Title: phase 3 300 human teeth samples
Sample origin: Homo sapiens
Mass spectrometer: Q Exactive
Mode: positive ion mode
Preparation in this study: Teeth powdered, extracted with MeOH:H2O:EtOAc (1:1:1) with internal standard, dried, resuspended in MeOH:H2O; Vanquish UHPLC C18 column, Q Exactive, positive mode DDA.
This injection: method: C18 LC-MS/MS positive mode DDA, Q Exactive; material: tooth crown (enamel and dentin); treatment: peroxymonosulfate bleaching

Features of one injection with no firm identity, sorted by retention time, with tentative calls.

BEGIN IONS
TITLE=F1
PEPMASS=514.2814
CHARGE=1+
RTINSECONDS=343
193.087 100 C11H13O3+
194.090 20
207.101 4
219.102 20 C13H15O3+
220.105 4
235.097 55 C13H15O4+
236.100 12
247.097 11 C14H15O4+
248.101 5
261.149 34 C16H21O3+
262.152 10
289.144 35 C17H21O4+
290.148 13
353.137 4
367.188 3
394.178 4
395.185 6 C24H27O5+ (loss of C5H13NO2)
END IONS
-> Best ion formula, uncertain: C29H40NO7+. Estimated probability 0.58.

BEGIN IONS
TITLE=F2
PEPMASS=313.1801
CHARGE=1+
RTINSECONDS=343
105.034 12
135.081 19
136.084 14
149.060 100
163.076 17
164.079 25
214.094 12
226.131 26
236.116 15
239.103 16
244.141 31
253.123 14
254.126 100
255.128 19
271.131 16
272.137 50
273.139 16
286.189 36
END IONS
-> Composition C20H25O3+; not identified further. A better scan would help confirm this. Some main peaks are unassigned, so the spectrum may be mixed.

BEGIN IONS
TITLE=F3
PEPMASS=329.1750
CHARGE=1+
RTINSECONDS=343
71.050 50 C4H7O+
72.053 6
113.060 4
121.101 4
123.081 6
189.091 14 C12H13O2+ (loss of C8H12O2)
199.076 5 C13H11O2+ (loss of C7H14O2)
217.086 19 C13H13O3+ (loss of C7H12O)
217.122 4
218.089 7
231.138 20 C15H19O2+ (loss of C5H6O2)
232.143 7
241.122 62 C16H17O2+ (loss of C4H8O2)
242.126 20
259.133 100 C16H19O3+ (loss of C4H6O)
260.137 36
269.117 4 C17H17O3+ (loss of C3H8O)
285.111 4
END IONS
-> Likely formula C20H24O4 ([M+H]+, ion C20H25O4+). Estimated probability 0.87.

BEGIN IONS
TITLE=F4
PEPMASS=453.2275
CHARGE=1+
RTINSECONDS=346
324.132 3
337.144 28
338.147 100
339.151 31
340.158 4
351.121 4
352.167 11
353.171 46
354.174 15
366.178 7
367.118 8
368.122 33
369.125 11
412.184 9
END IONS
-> Best ion formula, uncertain: C27H33O6+. A better scan would help confirm this. Some main peaks are unassigned, so the spectrum may be mixed.

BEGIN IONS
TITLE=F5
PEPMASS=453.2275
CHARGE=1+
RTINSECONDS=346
323.128 5 C20H19O4+ (loss of C7H14O2)
337.144 100 C21H21O4+ (loss of C6H12O2)
338.149 24
349.106 5
350.114 4
352.168 58 C22H24O4+•
353.171 9
365.176 7 C23H25O4+ (loss of C4H8O2)
367.117 25
393.170 5 C24H25O5+ (loss of C3H8O)
411.180 8
453.227 10 C27H33O6+ precursor
END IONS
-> Likely formula C27H32O6 ([M+H]+, ion C27H33O6+). Estimated probability 0.89.

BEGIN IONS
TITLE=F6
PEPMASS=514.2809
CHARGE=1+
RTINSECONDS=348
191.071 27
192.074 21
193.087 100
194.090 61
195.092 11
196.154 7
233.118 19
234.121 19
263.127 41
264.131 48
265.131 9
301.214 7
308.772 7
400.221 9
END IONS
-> Best ion formula, uncertain: C29H40NO7+. This ion alone may not settle the call.

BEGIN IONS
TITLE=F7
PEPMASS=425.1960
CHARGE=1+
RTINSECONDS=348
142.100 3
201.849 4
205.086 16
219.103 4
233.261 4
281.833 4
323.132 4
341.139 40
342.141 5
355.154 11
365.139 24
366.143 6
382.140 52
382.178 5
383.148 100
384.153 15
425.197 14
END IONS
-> Best ion formula, uncertain: C25H29O6+.

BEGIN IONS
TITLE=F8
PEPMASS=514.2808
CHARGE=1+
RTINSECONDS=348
191.071 20 C11H11O3+
193.087 100 C11H13O3+
194.090 5
219.102 7 C13H15O3+
233.118 30 C14H17O3+
234.121 4
250.003 4
263.128 50 C15H19O4+
270.992 3
END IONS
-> Best ion formula, uncertain: C29H40NO7+. This ion alone may not settle the call. Estimated probability 0.61.

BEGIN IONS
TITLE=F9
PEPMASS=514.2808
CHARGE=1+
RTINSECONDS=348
191.071 30 C11H11O3+
192.074 5
193.086 100 C11H13O3+
194.090 17
219.102 9 C13H15O3+
233.118 23 C14H17O3+
234.121 7
247.097 3
261.112 11 C15H17O4+
263.128 45 C15H19O4+
264.132 15
END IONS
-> Best ion formula, uncertain: C29H40NO7+. This ion alone may not settle the call. Estimated probability 0.68.

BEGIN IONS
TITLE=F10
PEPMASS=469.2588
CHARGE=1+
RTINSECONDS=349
123.081 19
139.076 23 C8H11O2+
153.092 13 C9H13O2+
165.091 23 C10H13O2+
191.070 12 C11H11O3+
191.107 16 C12H15O2+
193.087 24 C11H13O3+
227.071 21 C14H11O3+
233.118 36 C14H17O3+
245.081 21 C14H13O4+
269.118 23 C17H17O3+
275.165 12 C17H23O3+ (loss of C11H14O3)
287.128 100 C17H19O4+ (loss of C11H18O2)
287.159 12
288.132 36
301.180 30
303.158 13
341.139 13 C20H21O5+ (loss of C8H16O)
END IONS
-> Likely formula C28H36O6 ([M+H]+, ion C28H37O6+). Estimated probability 0.81.

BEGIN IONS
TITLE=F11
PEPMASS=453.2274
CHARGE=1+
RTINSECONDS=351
89.060 3
97.065 5 C6H9O+
177.131 3
259.132 4
310.121 3
323.128 4 C20H19O4+ (loss of C7H14O2)
324.135 6
337.144 100 C21H21O4+ (loss of C6H12O2)
338.148 15
352.168 42 C22H24O4+•
353.168 6
365.175 5 C23H25O4+ (loss of C4H8O2)
367.118 28 C21H19O6+ (loss of C6H14)
368.124 5
411.180 7 C24H27O6+ (loss of C3H6)
453.228 9 C27H33O6+ precursor
END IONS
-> Likely formula C27H32O6 ([M+H]+, ion C27H33O6+). Estimated probability 0.88.

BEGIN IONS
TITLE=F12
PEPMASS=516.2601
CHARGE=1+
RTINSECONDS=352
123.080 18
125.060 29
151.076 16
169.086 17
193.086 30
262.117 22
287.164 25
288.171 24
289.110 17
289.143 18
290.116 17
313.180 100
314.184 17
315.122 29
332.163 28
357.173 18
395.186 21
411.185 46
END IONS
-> Mass differences fit C8H13NO5 to 313.180. Small ions: 151.076 C9H11O2+, 125.060 C7H9O2+. Formula: undetermined. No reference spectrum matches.

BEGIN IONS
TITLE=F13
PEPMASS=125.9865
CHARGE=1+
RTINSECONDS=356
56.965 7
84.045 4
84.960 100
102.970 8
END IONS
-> Likely calcium adduct ion: CaC3H4NO2+. Estimated probability 0.65.

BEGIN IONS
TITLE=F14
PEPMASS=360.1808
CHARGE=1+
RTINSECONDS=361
97.065 4 C6H9O+
99.044 4 C5H7O2+
105.034 51 C7H5O+
106.037 25
107.967 12
163.076 100 C10H11O2+ (loss of C10H15NO3)
164.079 97
165.082 16
END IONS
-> Likely Di(propylene glycol) dibenzoate, CC(COCC(C)OC(=O)c1ccccc1)OC(=O)c1ccccc1 or a close isomer (C20H22O5, [M+NH4]+). Class: Benzene and substituted derivatives. Estimated probability 0.77.
Chance of each structure for C20H22O5 [M+NH4]+: Di(propylene glycol) dibenzoate, CC(COCC(C)OC(=O)c1ccccc1)OC(=O)c1ccccc1 30%; 2-(2-benzoyloxypropoxy)propyl benzoate, CC(COC(=O)c1ccccc1)OCC(C)OC(=O)c1ccccc1 14%; 2-(1-benzoyloxypropan-2-yloxy)propyl benzoate, CC(COC(=O)c1ccccc1)OC(C)COC(=O)c1ccccc1 5%; 3-(3-benzoyloxypropoxy)propyl benzoate, O=C(OCCCOCCCOC(=O)c1ccccc1)c1ccccc1 4%; other 47%

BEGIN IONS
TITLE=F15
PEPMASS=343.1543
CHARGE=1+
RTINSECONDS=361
105.034 79 C7H5O+
163.076 100 C10H11O2+ (loss of C10H12O3)
164.079 6
231.103 13 C14H15O3+ (loss of C6H8O2)
301.107 6 C17H17O5+ (loss of C3H6)
END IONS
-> [M+H]+ of C20H22O5; best candidate, uncertain: Di(propylene glycol) dibenzoate, CC(COCC(C)OC(=O)c1ccccc1)OC(=O)c1ccccc1. Class: Benzene and substituted derivatives. Estimated probability 0.60.
Chance of each structure for C20H22O5 [M+H]+: Di(propylene glycol) dibenzoate, CC(COCC(C)OC(=O)c1ccccc1)OC(=O)c1ccccc1 60%; 2-(2-benzoyloxypropoxy)propyl benzoate, CC(COC(=O)c1ccccc1)OCC(C)OC(=O)c1ccccc1 11%; 3-(3-benzoyloxypropoxy)propyl benzoate, O=C(OCCCOCCCOC(=O)c1ccccc1)c1ccccc1 10%; 2-(1-benzoyloxypropan-2-yloxy)propyl benzoate, CC(COC(=O)c1ccccc1)OC(C)COC(=O)c1ccccc1 9%; other 10%
